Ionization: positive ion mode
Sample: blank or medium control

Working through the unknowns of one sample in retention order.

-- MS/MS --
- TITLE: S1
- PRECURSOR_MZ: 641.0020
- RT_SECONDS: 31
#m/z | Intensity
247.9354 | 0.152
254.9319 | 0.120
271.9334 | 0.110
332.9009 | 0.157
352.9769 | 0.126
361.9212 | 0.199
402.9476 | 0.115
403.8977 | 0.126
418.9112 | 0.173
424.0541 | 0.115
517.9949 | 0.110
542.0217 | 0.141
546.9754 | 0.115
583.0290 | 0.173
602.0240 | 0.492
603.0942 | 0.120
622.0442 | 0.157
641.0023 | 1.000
Likely inorganic or metal-containing ion.

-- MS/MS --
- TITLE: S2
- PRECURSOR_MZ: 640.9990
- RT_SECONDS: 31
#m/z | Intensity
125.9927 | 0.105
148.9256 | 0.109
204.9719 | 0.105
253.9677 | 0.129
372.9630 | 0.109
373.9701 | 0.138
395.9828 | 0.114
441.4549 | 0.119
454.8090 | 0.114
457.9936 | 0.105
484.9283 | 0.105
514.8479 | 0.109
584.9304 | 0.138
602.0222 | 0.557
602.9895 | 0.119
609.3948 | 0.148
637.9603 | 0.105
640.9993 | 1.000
Likely inorganic or metal-containing ion.

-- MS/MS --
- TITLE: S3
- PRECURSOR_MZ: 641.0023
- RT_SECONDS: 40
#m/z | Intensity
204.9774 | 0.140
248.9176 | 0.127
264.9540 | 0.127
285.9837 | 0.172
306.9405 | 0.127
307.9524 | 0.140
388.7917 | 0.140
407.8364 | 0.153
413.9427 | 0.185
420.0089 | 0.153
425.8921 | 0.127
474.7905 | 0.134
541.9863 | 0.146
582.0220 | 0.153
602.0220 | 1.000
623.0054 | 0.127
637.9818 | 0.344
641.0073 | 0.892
Likely inorganic or metal-containing ion.

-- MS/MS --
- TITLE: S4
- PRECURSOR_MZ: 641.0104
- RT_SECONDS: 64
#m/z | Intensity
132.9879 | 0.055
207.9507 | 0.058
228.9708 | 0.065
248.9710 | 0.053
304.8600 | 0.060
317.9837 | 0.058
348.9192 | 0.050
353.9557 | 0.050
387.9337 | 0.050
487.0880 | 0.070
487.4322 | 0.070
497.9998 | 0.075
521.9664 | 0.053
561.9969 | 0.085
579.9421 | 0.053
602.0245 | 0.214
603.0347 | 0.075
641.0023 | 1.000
Likely inorganic or metal-containing ion.

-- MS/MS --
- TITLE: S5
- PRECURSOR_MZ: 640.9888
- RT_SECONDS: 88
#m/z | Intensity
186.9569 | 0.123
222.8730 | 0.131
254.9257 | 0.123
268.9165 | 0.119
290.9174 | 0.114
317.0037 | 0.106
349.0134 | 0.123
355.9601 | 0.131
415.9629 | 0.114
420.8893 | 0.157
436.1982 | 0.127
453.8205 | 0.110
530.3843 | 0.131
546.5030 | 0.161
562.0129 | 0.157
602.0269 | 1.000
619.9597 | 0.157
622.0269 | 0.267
Likely inorganic or metal-containing ion.

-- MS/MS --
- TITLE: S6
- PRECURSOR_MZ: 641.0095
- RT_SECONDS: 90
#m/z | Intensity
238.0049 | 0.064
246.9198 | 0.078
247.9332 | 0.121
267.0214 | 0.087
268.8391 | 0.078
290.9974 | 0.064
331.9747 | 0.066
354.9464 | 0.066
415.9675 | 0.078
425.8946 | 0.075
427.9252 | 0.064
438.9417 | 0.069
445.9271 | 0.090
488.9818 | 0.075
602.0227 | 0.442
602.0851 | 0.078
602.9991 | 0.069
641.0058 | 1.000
Likely inorganic or metal-containing ion.

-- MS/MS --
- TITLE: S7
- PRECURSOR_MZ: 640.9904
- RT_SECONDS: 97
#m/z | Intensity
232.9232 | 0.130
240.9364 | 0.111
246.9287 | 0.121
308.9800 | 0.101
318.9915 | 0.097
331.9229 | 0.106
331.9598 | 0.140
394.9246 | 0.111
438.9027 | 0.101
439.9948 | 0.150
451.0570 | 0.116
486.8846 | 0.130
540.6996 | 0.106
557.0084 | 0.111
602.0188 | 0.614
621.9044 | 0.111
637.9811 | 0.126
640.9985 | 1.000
Likely inorganic or metal-containing ion.

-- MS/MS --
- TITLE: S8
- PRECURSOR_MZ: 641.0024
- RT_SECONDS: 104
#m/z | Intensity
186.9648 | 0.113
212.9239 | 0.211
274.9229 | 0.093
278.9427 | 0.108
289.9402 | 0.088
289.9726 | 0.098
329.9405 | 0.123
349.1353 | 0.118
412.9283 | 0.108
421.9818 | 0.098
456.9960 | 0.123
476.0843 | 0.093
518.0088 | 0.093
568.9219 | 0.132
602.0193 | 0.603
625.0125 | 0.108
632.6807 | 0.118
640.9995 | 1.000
Likely inorganic or metal-containing ion.

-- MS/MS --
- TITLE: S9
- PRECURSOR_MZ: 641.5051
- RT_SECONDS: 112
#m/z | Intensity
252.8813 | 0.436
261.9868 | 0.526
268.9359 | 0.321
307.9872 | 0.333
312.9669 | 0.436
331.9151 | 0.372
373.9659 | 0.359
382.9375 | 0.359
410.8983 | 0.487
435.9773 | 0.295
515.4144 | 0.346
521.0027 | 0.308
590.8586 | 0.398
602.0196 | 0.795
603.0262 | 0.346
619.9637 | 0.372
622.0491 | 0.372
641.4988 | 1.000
Likely inorganic or metal-containing ion.

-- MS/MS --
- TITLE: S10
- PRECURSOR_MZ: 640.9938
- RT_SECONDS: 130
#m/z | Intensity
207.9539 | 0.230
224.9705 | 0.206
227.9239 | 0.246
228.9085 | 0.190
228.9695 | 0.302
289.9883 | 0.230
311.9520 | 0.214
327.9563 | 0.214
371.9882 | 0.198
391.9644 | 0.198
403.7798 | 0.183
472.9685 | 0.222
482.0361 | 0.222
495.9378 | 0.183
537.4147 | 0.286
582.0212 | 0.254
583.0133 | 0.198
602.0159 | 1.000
Likely inorganic or metal-containing ion.

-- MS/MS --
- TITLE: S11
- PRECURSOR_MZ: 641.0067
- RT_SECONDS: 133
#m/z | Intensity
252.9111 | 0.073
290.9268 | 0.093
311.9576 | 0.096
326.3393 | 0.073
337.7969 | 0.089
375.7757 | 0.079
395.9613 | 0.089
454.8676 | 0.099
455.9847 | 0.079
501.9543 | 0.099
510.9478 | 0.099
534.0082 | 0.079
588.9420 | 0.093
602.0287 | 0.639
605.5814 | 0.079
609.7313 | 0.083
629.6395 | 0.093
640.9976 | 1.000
Likely inorganic or metal-containing ion.

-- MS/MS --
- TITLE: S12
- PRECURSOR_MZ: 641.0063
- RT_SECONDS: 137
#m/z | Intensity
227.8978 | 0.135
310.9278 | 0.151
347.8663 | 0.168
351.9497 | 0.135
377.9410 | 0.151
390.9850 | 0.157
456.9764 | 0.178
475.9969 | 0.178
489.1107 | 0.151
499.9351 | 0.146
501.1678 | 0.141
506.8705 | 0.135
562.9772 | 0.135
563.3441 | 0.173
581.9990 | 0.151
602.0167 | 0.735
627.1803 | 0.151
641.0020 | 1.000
Likely inorganic or metal-containing ion.

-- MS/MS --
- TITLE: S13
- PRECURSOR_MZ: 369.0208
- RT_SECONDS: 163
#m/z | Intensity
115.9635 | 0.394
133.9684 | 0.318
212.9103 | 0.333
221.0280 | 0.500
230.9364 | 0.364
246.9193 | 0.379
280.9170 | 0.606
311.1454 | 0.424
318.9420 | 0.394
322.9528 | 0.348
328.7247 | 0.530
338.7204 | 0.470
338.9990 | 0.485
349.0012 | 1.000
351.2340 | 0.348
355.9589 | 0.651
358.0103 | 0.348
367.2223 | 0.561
Likely inorganic or metal-containing ion.

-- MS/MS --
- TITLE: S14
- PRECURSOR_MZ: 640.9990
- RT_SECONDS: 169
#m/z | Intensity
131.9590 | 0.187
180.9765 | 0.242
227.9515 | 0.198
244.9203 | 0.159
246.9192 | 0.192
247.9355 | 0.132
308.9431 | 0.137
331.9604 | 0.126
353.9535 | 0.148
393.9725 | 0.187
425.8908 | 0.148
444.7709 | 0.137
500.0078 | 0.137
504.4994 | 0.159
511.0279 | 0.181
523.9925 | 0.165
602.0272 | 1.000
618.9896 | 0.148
Likely inorganic or metal-containing ion.

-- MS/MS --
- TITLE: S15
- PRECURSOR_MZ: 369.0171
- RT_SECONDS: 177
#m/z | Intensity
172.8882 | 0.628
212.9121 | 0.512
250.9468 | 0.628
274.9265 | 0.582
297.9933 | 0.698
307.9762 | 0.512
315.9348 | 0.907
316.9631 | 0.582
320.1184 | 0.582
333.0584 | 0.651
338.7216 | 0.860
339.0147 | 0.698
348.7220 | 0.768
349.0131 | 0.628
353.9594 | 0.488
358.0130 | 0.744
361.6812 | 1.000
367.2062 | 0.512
Likely inorganic or metal-containing ion.
